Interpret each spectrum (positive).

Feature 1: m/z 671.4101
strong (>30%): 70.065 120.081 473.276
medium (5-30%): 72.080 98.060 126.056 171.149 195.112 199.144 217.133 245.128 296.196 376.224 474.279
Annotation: Tentatively CC(C)CC(NC(=O)C(Cc1ccccc1)NC(=O)C1CCCN1C(=O)C1CCCN1C(=O)C(NC(=O)C(N)C(C)C)C(C)C)C(=O)O or a related isomer (C35H54N6O7, [M+H]+). Likely class: Polypeptides. Confidence 0.59. It comes off at 10.1 min.
Fragment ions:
  70.065 C4H8N+
  72.080 C4H10N+
  98.060 C5H8NO+
  120.081 C8H10N+
  126.056 C6H8NO2+
  171.149 C9H19N2O+
  195.112 C10H15N2O2+
  199.144 C10H19N2O2+
  217.133 C13H17N2O+
  245.128 C14H17N2O2+
  296.196 C15H26N3O3+
  376.224 C20H30N3O4+
  473.276 C25H37N4O5+
Possible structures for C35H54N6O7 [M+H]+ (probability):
  CC(C)CC(NC(=O)C(Cc1ccccc1)NC(=O)C1CCCN1C(=O)C1CCCN1C(=O)C(NC(=O)C(N)C(C)C)C(C)C)C(=O)O: 0.59
  CCC(C)C(NC(=O)C(Cc1ccccc1)NC(=O)C1CCCN1C(=O)C1CCCN1C(=O)C(NC(=O)C(N)C(C)C)C(C)C)C(=O)O (in silico): 0.04
  something else: 0.37

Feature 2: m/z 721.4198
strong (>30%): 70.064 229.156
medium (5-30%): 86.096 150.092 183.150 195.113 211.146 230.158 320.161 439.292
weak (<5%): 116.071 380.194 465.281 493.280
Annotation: Low-mass fragments fit 86.096 C5H12N+, 70.064 C4H8N+. Possible markers: 70.064 (proline immonium). Formula: undetermined. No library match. It comes off at 10.2 min.

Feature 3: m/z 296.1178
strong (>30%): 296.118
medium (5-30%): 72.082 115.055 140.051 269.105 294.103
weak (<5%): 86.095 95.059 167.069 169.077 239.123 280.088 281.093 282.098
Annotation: Tentative composition C20H14N3+. It comes off at 10.1 min.

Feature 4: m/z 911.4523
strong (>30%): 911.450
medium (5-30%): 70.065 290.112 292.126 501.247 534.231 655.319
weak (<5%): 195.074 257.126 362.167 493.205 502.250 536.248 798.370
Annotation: Low-mass fragments fit 70.065 C4H8N+. Possible markers: 70.065 (proline immonium). Formula: undetermined. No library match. It comes off at 10.1 min.

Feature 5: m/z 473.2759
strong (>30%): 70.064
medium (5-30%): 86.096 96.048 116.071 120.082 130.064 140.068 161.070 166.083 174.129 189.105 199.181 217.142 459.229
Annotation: Tentative composition C25H37N4O5+. Confidence 0.58. It comes off at 10.1 min.
Fragment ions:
  70.064 C4H8N+
  86.096 C5H12N+
  116.071 C5H10NO2+
  120.082 C8H10N+
  130.064 C9H8N+
  166.083 C4H12N3O4+
  199.181 C11H23N2O+
Possible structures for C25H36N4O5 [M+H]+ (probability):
  Ile-Phe-Pro-Pro, CCC(C)C(N)C(=O)NC(Cc1ccccc1)C(=O)N1CCCC1C(=O)N1CCCC1C(=O)O: 0.29
  something else: 0.71

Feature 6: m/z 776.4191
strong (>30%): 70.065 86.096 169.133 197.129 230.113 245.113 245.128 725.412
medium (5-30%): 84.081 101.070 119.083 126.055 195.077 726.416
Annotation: Low-mass fragments fit 126.055 C6H8NO2+, 101.070 C4H9N2O+, 86.096 C5H12N+, 84.081 C5H10N+, 70.065 C4H8N+. Possible markers: 86.096 (leucine or isoleucine immonium), 70.065 (proline immonium). Formula: undetermined. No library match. It comes off at 10.2 min.

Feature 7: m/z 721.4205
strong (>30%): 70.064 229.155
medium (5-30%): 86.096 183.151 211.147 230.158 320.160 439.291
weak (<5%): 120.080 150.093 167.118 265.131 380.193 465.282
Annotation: Low-mass fragments fit 86.096 C5H12N+, 70.064 C4H8N+. Possible markers: 70.064 (proline immonium). Formula: undetermined. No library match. It comes off at 10.2 min.

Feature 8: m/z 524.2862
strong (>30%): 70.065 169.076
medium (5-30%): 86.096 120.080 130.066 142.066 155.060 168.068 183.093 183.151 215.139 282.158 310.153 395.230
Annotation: Low-mass fragments fit 142.066 C10H8N+, 130.066 C9H8N+, 120.080 C8H10N+, 86.096 C5H12N+, 70.065 C4H8N+. Possible markers: 130.066 (indole methylene), 86.096 (leucine or isoleucine immonium), 70.065 (proline immonium). Formula: undetermined. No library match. It comes off at 10.2 min.

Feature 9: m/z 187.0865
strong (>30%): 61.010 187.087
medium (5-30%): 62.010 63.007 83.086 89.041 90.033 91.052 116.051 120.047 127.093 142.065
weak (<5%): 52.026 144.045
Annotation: Ion formula C11H11N2O+; adduct and structure open. This scan alone may not settle the call. It comes off at 10.1 min.

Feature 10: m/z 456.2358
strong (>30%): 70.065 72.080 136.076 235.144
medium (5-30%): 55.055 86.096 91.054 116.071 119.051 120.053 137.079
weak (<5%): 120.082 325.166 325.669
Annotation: Low-mass fragments fit 136.076 C8H10NO+, 116.071 C5H10NO2+, 91.054 C7H7+, 86.096 C5H12N+, 72.080 C4H10N+, 70.065 C4H8N+, 55.055 C4H7+. Possible markers: 136.076 (tyrosine immonium), 86.096 (leucine or isoleucine immonium), 70.065 (proline immonium). Formula: undetermined. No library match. It comes off at 10.1 min.

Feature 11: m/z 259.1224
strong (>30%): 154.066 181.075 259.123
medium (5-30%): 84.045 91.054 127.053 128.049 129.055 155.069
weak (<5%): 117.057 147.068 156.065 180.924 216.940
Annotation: C18H15N2+; most likely C18H14N2 as [M+H]+. No structure assigned. Confidence 0.85. It comes off at 10.2 min.
Fragment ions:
  91.054 C7H7+
  128.049 C9H6N+
  154.066 C11H8N+
  181.075 C12H9N2+
  259.123 precursor
Possible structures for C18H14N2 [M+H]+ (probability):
  Marinoquinoline C, c1ccc(Cc2nc3ccccc3c3cc[nH]c23)cc1: 0.14
  3-benzylpyrazino[1,2-a]indole, c1ccc(Cc2cn3c(cn2)cc2ccccc23)cc1: 0.11
  something else: 0.75

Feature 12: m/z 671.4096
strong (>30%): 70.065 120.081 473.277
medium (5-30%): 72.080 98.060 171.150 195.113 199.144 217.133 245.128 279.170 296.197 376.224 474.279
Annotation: Tentatively CC(C)CC(NC(=O)C(Cc1ccccc1)NC(=O)C1CCCN1C(=O)C1CCCN1C(=O)C(NC(=O)C(N)C(C)C)C(C)C)C(=O)O or a related isomer (C35H54N6O7, [M+H]+). Confidence 0.59. It comes off at 10.1 min.
Fragment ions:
  70.065 C4H8N+
  72.080 C4H10N+
  98.060 C5H8NO+
  120.081 C8H10N+
  171.150 C9H19N2O+
  195.113 C10H15N2O2+
  199.144 C10H19N2O2+
  217.133 C13H17N2O+
  245.128 C14H17N2O2+
  279.170 C15H23N2O3+
  296.197 C15H26N3O3+
  376.224 C20H30N3O4+
  473.277 C25H37N4O5+
Possible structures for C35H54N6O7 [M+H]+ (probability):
  CC(C)CC(NC(=O)C(Cc1ccccc1)NC(=O)C1CCCN1C(=O)C1CCCN1C(=O)C(NC(=O)C(N)C(C)C)C(C)C)C(=O)O: 0.59
  CCC(C)C(NC(=O)C(Cc1ccccc1)NC(=O)C1CCCN1C(=O)C1CCCN1C(=O)C(NC(=O)C(N)C(C)C)C(C)C)C(=O)O (in silico): 0.04
  something else: 0.37

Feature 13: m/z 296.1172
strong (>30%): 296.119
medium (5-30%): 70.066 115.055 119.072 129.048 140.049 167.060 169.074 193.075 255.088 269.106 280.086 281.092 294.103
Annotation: Ion formula C20H14N3+; adduct and structure open. It comes off at 10.2 min.

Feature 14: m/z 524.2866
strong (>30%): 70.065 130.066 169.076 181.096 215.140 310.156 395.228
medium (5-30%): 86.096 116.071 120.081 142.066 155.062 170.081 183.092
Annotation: Low-mass fragments fit 142.066 C10H8N+, 130.066 C9H8N+, 120.081 C8H10N+, 116.071 C5H10NO2+, 86.096 C5H12N+, 70.065 C4H8N+. Possible markers: 130.066 (indole methylene), 120.081 (phenylalanine immonium), 86.096 (leucine or isoleucine immonium). Formula: undetermined. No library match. It comes off at 10.2 min.

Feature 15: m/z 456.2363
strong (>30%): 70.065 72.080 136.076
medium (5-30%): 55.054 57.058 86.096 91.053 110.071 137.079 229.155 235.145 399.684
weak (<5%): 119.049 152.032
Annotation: Low-mass fragments fit 136.076 C8H10NO+, 110.071 C5H8N3+, 91.053 C7H7+, 86.096 C5H12N+, 72.080 C4H10N+, 70.065 C4H8N+, 55.054 C4H7+. Possible markers: 136.076 (tyrosine immonium), 70.065 (proline immonium). Formula: undetermined. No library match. It comes off at 10.1 min.

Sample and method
Organism or sample type: Pseudomonas aeruginosa
Instrument: timsTOF Pro
Preparation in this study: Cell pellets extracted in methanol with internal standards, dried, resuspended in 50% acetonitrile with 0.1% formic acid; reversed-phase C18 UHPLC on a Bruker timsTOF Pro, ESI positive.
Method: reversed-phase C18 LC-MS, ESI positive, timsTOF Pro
Time: grown to OD600 about 2
Material: bacterial cell pellet
Extract: methanol
Strain: isolate F1764
Medium: LB medium
Dataset: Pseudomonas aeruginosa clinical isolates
Keywords: Pseudomonas aeruginosa
